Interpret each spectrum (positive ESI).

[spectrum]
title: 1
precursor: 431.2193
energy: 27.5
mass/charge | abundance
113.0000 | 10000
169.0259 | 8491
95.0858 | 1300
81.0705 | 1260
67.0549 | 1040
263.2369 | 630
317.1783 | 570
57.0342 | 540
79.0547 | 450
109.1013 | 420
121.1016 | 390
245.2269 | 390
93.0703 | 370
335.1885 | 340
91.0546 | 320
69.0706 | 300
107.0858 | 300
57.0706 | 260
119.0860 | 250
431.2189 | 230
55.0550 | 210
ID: Tentative formulas, best first: C21H36O7P+, score 0.72. Top candidate: [M+H]+ of C21H35O7P. If C21H36O7P+: fragment formulas: 263.2369 C18H31O+, 169.0259 C4H10O5P+, 113.0000 CH6O4P+, 109.1013 C8H13+, 95.0858 C7H11+, 81.0705 C6H9+, 79.0547 C6H7+, 67.0549 C5H7+, 57.0342 C3H5O+.

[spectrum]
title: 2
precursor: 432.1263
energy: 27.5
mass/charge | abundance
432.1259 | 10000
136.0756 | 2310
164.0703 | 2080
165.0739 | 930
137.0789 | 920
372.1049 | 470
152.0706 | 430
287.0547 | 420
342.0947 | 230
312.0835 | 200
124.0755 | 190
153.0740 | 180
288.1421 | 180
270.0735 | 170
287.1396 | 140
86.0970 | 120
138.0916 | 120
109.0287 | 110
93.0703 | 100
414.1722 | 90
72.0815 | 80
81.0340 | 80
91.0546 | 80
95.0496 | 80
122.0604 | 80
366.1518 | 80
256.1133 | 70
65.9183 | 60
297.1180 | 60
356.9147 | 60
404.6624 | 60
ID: Mass differences fit C2H4O2 to 372.1049. Small ions: 152.0706 C8H10NO2+, 138.0916 C8H12NO+, 86.0970 C5H12N+.

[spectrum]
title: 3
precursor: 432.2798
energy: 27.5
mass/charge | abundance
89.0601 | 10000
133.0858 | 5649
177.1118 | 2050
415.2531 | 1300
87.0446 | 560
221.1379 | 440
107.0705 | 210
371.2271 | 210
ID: Likely Nonaethylene glycol, OCCOCCOCCOCCOCCOCCOCCOCCOCCO (C18H38O10, [M+NH4]+). Likely class: Organooxygen compounds.
Fragment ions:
- 415.2531 = C18H39O10+ loss of NH3
- 221.1379 = C10H21O5+ (piece *CCOCCOCCOCCOCCO)
- 177.1118 = C8H17O4+ (piece *CCOCCOCCOCCO)
- 133.0858 = C6H13O3+ (piece *CCOCCOCCO)
- 89.0601 = C4H9O2+ (piece *CCOCCO)
- 87.0446 = C4H7O2+
Candidates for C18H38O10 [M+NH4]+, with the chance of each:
- 88% Nonaethylene glycol, OCCOCCOCCOCCOCCOCCOCCOCCOCCO
- 12% something else

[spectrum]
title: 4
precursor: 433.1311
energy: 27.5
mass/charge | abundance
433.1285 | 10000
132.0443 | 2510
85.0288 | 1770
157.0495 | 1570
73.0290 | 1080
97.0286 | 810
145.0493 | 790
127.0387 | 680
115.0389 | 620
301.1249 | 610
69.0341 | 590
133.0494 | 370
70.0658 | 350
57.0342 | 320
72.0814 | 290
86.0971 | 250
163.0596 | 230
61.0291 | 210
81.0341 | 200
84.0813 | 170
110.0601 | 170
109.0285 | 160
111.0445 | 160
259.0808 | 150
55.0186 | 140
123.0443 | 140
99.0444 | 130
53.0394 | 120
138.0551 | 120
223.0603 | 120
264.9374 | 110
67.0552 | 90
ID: Tentative formulas, best first: C14H29N2O9S2+, score 0.08. Small ions: 123.0443 C7H7O2+, 115.0389 C5H7O3+, 111.0445 C6H7O2+, 110.0601 C6H8NO+, 109.0285 C6H5O2+, 99.0444 C5H7O2+, 97.0286 C5H5O2+, 86.0971 C5H12N+, 85.0288 C4H5O2+, 84.0813 C5H10N+, 81.0341 C5H5O+, 73.0290 C3H5O2+, 72.0814 C4H10N+, 70.0658 C4H8N+, 69.0341 C4H5O+, 61.0291 C2H5O2+, 57.0342 C3H5O+, 55.0186 C3H3O+.

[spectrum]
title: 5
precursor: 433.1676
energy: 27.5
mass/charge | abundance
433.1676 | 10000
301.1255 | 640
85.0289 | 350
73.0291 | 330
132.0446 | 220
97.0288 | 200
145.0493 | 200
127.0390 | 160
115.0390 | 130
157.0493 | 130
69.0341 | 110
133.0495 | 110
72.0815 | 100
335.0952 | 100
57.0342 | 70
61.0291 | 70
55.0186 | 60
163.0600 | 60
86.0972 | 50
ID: Mass differences fit C5H8O4 to 301.1255. Small ions: 127.0390 C6H7O3+, 115.0390 C5H7O3+, 97.0288 C5H5O2+, 86.0972 C5H12N+, 85.0289 C4H5O2+, 73.0291 C3H5O2+, 72.0815 C4H10N+, 69.0341 C4H5O+, 61.0291 C2H5O2+, 57.0342 C3H5O+, 55.0186 C3H3O+.

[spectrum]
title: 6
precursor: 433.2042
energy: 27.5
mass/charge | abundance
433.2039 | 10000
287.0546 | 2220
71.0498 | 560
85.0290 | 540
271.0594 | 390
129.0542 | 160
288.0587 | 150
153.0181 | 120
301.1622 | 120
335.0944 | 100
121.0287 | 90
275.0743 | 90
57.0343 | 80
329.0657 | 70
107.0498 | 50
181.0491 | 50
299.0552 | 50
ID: Small ions: 85.0290 C4H5O2+, 71.0498 C4H7O+.

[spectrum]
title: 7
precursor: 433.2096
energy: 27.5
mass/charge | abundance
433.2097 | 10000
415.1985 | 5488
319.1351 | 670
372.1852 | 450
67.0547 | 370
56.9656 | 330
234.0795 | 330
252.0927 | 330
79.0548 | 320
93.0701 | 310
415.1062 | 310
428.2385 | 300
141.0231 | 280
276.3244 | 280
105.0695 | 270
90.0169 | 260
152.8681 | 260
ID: Tentative formulas, best first: C24H30N2NaO4+, score 0.43. Mass differences fit H2O to 415.1985. Small ions: 93.0701 C7H9+, 79.0548 C6H7+, 67.0547 C5H7+.

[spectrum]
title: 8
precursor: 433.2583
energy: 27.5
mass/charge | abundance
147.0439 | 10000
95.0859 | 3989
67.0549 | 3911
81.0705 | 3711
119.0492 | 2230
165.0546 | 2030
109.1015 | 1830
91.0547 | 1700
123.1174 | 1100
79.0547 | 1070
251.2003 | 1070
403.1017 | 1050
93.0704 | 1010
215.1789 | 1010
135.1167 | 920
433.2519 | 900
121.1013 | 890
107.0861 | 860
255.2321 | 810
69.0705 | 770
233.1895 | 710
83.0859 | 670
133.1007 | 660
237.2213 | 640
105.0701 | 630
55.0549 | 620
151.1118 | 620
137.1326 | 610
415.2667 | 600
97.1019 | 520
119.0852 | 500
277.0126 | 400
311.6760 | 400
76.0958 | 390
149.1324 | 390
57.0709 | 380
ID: Ion C25H37O6+, likely [M+H]+ of C25H36O6; structure open.
Fragment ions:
- 255.2321 = C16H31O2+ loss of C9H6O4
- 251.2003 = C16H27O2+ loss of C9H10O4
- 237.2213 = C16H29O+ loss of C9H8O5
- 233.1895 = C16H25O+
- 215.1789 = C16H23+
- 165.0546 = C9H9O3+
- 151.1118 = C10H15O+
- 147.0439 = C9H7O2+
- 137.1326 = C10H17+
- 135.1167 = C10H15+
- 133.1007 = C10H13+
- 123.1174 = C9H15+
- 121.1013 = C9H13+
- 119.0852 = C9H11+
- 119.0492 = C8H7O+
- 109.1015 = C8H13+
- 107.0861 = C8H11+
- 105.0701 = C8H9+
- 97.1019 = C7H13+
- 95.0859 = C7H11+
- 93.0704 = C7H9+
- 91.0547 = C7H7+
- 83.0859 = C6H11+
- 81.0705 = C6H9+
- 79.0547 = C6H7+
- 69.0705 = C5H9+
- 67.0549 = C5H7+
- 55.0549 = C4H7+

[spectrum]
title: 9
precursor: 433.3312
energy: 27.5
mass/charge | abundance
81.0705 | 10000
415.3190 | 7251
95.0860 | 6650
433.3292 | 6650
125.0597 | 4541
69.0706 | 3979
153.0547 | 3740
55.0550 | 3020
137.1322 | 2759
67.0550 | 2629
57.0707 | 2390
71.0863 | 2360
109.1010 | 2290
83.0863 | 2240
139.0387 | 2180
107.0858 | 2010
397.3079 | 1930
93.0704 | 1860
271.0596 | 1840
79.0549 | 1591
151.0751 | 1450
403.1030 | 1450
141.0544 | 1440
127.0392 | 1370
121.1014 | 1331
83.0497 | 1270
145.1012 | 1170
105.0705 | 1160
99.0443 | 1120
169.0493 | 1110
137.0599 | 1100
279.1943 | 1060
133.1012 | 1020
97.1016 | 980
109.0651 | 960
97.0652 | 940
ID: Ion formula probably C27H45O4+.
Fragment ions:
- 433.3292 = C27H45O4+ precursor
- 169.0493 = C8H9O4+
- 153.0547 = C8H9O3+
- 151.0751 = C9H11O2+
- 145.1012 = C11H13+
- 141.0544 = C7H9O3+
- 139.0387 = C7H7O3+
- 137.1322 = C10H17+
- 137.0599 = C8H9O2+
- 133.1012 = C10H13+
- 127.0392 = C6H7O3+
- 125.0597 = C7H9O2+
- 121.1014 = C9H13+
- 109.1010 = C8H13+
- 109.0651 = C7H9O+
- 107.0858 = C8H11+
- 105.0705 = C8H9+
- 99.0443 = C5H7O2+
- 97.1016 = C7H13+
- 97.0652 = C6H9O+
- 95.0860 = C7H11+
- 93.0704 = C7H9+
- 83.0863 = C6H11+
- 83.0497 = C5H7O+
- 81.0705 = C6H9+
- 79.0549 = C6H7+
- 71.0863 = C5H11+
- 69.0706 = C5H9+
- 67.0550 = C5H7+
- 57.0707 = C4H9+
- 55.0550 = C4H7+

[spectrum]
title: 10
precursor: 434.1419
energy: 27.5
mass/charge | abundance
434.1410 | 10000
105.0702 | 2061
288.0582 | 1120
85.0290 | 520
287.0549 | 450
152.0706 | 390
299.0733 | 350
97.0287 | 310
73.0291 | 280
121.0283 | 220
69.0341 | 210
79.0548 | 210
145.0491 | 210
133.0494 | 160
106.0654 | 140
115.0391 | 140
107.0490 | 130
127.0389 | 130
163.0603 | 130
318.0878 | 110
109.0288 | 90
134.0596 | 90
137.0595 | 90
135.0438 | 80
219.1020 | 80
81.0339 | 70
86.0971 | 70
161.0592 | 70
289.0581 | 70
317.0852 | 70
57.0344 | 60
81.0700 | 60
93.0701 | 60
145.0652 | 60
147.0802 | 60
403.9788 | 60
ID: Small ions: 115.0391 C5H7O3+, 106.0654 C7H8N+, 105.0702 C8H9+, 97.0287 C5H5O2+, 85.0290 C4H5O2+, 79.0548 C6H7+, 73.0291 C3H5O2+, 69.0341 C4H5O+.

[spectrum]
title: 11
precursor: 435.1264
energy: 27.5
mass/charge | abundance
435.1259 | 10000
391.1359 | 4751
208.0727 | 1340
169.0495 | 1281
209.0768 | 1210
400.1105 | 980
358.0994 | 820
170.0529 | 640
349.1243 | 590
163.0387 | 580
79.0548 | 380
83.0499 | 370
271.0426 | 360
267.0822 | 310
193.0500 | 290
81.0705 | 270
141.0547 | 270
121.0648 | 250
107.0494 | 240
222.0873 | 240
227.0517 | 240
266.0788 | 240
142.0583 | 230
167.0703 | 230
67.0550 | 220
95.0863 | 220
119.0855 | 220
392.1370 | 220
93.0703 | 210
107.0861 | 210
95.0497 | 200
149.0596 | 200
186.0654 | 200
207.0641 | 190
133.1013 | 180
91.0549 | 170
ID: Ion formula probably C19H24NaO10+.
Fragment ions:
- 435.1259 = C19H24NaO10+ precursor
- 391.1359 = C18H24NaO8+ loss of CO2
- 271.0426 = C9H12NaO8+ loss of C10H12O2
- 208.0727 = C11H12O4+•
- 193.0500 = C10H9O4+
- 169.0495 = C8H9O4+
- 167.0703 = C9H11O3+
- 163.0387 = C9H7O3+
- 149.0596 = C9H9O2+
- 141.0547 = C7H9O3+
- 121.0648 = C8H9O+
- 119.0855 = C9H11+
- 107.0861 = C8H11+
- 107.0494 = C7H7O+
- 95.0863 = C7H11+
- 95.0497 = C6H7O+
- 93.0703 = C7H9+
- 83.0499 = C5H7O+
- 81.0705 = C6H9+
- 79.0548 = C6H7+
- 67.0550 = C5H7+
Candidates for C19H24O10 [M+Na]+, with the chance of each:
- 14% C=CCc1ccc(OC2OC(COC(=O)CC(=O)O)C(O)C(O)C2O)c(OC)c1
- 86% something else

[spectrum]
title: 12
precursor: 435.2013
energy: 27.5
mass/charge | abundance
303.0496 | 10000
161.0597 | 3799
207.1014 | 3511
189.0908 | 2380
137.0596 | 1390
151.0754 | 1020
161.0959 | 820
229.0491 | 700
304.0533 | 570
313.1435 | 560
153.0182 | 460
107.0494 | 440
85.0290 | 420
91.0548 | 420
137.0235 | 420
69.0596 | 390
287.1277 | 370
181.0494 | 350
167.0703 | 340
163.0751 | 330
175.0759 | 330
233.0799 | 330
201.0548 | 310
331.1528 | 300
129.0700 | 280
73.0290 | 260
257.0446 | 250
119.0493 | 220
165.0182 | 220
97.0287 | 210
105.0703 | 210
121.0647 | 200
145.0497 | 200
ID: Ion formula probably C23H31O8+.
Fragment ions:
- 313.1435 = C19H21O4+ loss of C4H10O4
- 229.0491 = C13H9O4+
- 207.1014 = C12H15O3+
- 189.0908 = C12H13O2+
- 161.0959 = C11H13O+
- 161.0597 = C10H9O2+
- 153.0182 = C7H5O4+
- 151.0754 = C9H11O2+
- 137.0596 = C8H9O2+
- 137.0235 = C7H5O3+
- 107.0494 = C7H7O+
- 91.0548 = C7H7+
- 85.0290 = C4H5O2+

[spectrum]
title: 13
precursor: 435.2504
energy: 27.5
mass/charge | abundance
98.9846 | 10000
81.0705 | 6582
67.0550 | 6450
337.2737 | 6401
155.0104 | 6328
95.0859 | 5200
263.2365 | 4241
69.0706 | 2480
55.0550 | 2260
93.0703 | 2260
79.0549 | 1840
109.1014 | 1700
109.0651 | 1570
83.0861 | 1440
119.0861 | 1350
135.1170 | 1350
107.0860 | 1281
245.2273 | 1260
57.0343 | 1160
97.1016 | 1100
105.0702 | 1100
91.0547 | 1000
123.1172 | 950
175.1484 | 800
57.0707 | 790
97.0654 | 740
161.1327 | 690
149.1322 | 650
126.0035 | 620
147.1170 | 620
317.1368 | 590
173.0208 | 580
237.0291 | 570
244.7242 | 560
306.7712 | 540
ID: A weak lead: LPA 18:2, C21H39O7P, [M+H]+.
Fragment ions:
- 337.2737 = C21H37O3+ loss of H3PO4
- 263.2365 = C18H31O+ loss of C3H9O6P
- 245.2273 = C18H29+ loss of C3H11O7P
- 175.1484 = C13H19+
- 173.0208 = C3H10O6P+
- 161.1327 = C12H17+
- 155.0104 = C3H8O5P+
- 149.1322 = C11H17+
- 147.1170 = C11H15+
- 135.1170 = C10H15+
- 123.1172 = C9H15+
- 119.0861 = C9H11+
- 109.1014 = C8H13+
- 109.0651 = C7H9O+
- 107.0860 = C8H11+
- 105.0702 = C8H9+
- 98.9846 = H4O4P+
- 97.1016 = C7H13+
- 97.0654 = C6H9O+
- 95.0859 = C7H11+
- 93.0703 = C7H9+
- 91.0547 = C7H7+
- 83.0861 = C6H11+
- 81.0705 = C6H9+
- 79.0549 = C6H7+
- 69.0706 = C5H9+
- 67.0550 = C5H7+
- 57.0707 = C4H9+
- 57.0343 = C3H5O+
- 55.0550 = C4H7+

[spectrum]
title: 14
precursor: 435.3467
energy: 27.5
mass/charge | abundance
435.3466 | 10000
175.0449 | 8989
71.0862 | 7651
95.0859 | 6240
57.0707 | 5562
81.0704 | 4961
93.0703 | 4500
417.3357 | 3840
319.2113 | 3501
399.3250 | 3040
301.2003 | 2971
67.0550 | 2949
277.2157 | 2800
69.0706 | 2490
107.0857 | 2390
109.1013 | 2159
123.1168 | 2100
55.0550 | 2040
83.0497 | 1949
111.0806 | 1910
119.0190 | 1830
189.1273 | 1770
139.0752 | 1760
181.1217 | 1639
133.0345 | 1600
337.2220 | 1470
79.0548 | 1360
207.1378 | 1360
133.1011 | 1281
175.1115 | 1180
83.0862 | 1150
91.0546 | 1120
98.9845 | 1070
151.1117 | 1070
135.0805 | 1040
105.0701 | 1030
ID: Ion formula probably C27H47O4+.
Fragment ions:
- 435.3466 = C27H47O4+ precursor
- 417.3357 = C27H45O3+ loss of H2O
- 399.3250 = C27H43O2+ loss of 2 H2O
- 277.2157 = C18H29O2+ loss of C9H18O2
- 207.1378 = C13H19O2+
- 189.1273 = C13H17O+
- 181.1217 = C11H17O2+
- 175.1115 = C12H15O+
- 151.1117 = C10H15O+
- 139.0752 = C8H11O2+
- 135.0805 = C9H11O+
- 133.1011 = C10H13+
- 123.1168 = C9H15+
- 111.0806 = C7H11O+
- 109.1013 = C8H13+
- 107.0857 = C8H11+
- 105.0701 = C8H9+
- 95.0859 = C7H11+
- 93.0703 = C7H9+
- 91.0546 = C7H7+
- 83.0862 = C6H11+
- 83.0497 = C5H7O+
- 81.0704 = C6H9+
- 79.0548 = C6H7+
- 71.0862 = C5H11+
- 69.0706 = C5H9+
- 67.0550 = C5H7+
- 57.0707 = C4H9+
- 55.0550 = C4H7+

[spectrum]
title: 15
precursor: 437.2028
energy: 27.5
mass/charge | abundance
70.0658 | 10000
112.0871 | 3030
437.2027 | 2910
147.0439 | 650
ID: Tentative formulas, best first: C20H29N4O7+, score 0.21. Small ions: 112.0871 C5H10N3+, 70.0658 C4H8N+.

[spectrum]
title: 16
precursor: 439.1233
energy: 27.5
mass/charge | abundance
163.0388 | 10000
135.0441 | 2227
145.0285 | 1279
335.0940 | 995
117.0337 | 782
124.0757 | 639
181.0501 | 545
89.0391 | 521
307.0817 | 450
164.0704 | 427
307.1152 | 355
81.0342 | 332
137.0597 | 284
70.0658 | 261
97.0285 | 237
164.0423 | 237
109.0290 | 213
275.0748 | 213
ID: Ion C20H23O11+, likely [M+H]+ of C20H22O11; structure open.
Fragment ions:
- 307.0817 = C15H15O7+ loss of C5H8O4
- 181.0501 = C9H9O4+
- 163.0388 = C9H7O3+
- 145.0285 = C9H5O2+
- 135.0441 = C8H7O2+
- 117.0337 = C8H5O+
- 89.0391 = C7H5+
Candidates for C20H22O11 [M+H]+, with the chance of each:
- 12% O=C(C=Cc1ccc(O)c(O)c1)OCC1OC(OCC2=CCOC2=O)C(O)C(O)C1O (in silico)
- 88% something else

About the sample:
Species named by the depositors: Clematis chinensis
Acquired on: Q Exactive
Study: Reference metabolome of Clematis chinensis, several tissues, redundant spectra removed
